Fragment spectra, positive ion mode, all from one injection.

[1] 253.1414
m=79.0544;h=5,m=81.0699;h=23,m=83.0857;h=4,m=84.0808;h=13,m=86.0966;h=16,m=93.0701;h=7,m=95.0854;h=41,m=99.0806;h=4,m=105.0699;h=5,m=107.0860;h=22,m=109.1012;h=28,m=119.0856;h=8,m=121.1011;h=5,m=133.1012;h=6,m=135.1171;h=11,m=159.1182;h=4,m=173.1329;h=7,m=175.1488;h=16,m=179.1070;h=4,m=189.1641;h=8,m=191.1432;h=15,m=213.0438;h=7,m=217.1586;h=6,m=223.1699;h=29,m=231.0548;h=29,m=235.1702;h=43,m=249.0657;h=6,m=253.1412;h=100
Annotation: Small ions: 133.1012 C10H13+, 121.1011 C9H13+, 109.1012 C8H13+, 99.0806 C6H11O+, 95.0854 C7H11+, 86.0966 C5H12N+, 84.0808 C5H10N+, 83.0857 C6H11+, 81.0699 C6H9+. Possible markers: 86.0966 (leucine or isoleucine immonium), 84.0808 (lysine or pipecolate immonium). Retention 2.7 min.

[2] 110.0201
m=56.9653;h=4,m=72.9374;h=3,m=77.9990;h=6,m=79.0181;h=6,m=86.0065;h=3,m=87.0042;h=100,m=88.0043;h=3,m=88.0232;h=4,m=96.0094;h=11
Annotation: Reads as magnesium adduct ion (MgC2H4N3O+). A better scan would help confirm this. Retention 2.7 min.

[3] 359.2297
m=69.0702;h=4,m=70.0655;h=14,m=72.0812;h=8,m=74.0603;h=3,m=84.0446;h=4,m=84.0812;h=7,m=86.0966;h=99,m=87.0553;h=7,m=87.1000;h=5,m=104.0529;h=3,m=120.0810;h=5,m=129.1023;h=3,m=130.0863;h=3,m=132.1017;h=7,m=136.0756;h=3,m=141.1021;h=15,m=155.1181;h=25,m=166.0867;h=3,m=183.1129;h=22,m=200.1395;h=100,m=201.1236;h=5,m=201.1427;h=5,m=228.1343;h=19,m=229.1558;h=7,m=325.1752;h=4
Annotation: Tentatively Asn-Leu-Ile, CCC(C)C(NC(=O)C(CC(C)C)NC(=O)C(N)CC(N)=O)C(=O)O or a related isomer (C16H30N4O5, [M+H]+). Retention 2.6 min.
Fragment ions: 69.0702: C5H9+; 70.0655: C4H8N+; 72.0812: C4H10N+; 84.0812: C5H10N+; 86.0966: C5H12N+; 87.0553: C3H7N2O+; 120.0810: C8H10N+; 132.1017: C6H14NO2+; 141.1021: C7H13N2O+; 155.1181: C8H15N2O+; 183.1129: C9H15N2O2+; 200.1395: C9H18N3O2+; 201.1236: C9H17N2O3+; 228.1343: C10H18N3O3+; 229.1558: C11H21N2O3+

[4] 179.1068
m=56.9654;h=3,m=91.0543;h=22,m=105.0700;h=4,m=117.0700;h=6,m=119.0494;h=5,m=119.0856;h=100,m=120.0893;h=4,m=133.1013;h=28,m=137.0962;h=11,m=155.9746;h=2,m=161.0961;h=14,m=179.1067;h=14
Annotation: Likely formula C11H14O2 ([M+H]+, ion C11H15O2+). Retention 2.7 min.
Fragment ions: 91.0543: C7H7+ loss of C4H8O2; 105.0700: C8H9+ loss of C3H6O2; 117.0700: C9H9+ loss of C2H6O2; 119.0494: C8H7O+ loss of C3H8O; 119.0856: C9H11+ loss of C2H4O2; 133.1013: C10H13+ loss of CH2O2; 137.0962: C9H13O+ loss of C2H2O; 161.0961: C11H13O+ loss of H2O; 179.1067: precursor

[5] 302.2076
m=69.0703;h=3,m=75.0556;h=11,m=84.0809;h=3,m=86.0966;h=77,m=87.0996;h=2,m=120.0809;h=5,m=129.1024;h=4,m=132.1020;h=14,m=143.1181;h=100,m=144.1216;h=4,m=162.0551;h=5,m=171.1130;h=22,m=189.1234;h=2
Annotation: Tentatively Gly-Leu-Ile, CCC(C)C(NC(=O)C(CC(C)C)NC(=O)CN)C(=O)O or a related isomer (C14H27N3O4, [M+H]+). Retention 2.6 min.
Candidates for C14H27N3O4 [M+H]+, with the chance of each: Gly-Ile-Ile, CCC(C)C(NC(=O)C(NC(=O)CN)C(C)CC)C(=O)O 17%; Gly-Leu-Ile, CCC(C)C(NC(=O)C(CC(C)C)NC(=O)CN)C(=O)O 5%; Gly-Ile-Leu, CCC(C)C(NC(=O)CN)C(=O)NC(CC(C)C)C(=O)O 4%; something else 74%
Fragment ions: 75.0556: C2H7N2O+; 86.0966: C5H12N+; 120.0809: C8H10N+; 129.1024: C6H13N2O+; 132.1020: C6H14NO2+; 143.1181: C7H15N2O+; 162.0551: C9H8NO2+; 171.1130: C8H15N2O2+

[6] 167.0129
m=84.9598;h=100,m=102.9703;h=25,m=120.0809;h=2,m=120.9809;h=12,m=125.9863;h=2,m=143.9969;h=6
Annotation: Reads as inorganic or metal-containing ion. Retention 2.7 min.

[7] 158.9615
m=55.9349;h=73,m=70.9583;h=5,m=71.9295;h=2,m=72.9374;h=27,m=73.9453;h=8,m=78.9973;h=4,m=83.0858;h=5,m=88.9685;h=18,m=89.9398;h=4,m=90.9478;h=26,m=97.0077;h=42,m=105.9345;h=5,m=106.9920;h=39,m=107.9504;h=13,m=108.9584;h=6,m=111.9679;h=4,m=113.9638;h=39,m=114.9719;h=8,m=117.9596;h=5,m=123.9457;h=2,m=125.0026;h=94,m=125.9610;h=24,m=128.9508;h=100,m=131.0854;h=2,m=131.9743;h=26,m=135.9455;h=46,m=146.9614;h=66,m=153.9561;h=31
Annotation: Reads as inorganic or metal-containing ion. Retention 2.7 min.

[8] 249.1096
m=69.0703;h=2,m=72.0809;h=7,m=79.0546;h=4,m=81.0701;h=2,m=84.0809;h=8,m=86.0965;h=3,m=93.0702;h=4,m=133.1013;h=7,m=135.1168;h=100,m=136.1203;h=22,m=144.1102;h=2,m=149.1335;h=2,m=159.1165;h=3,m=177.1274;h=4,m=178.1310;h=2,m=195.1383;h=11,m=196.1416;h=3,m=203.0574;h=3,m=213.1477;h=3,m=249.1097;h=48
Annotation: Likely formula C12H18O4 ([M+Na]+, ion C12H18NaO4+). This ion alone may not settle the call. Retention 2.7 min.
Fragment ions: 93.0702: C7H9+; 133.1013: C10H13+; 135.1168: C10H15+; 249.1097: precursor
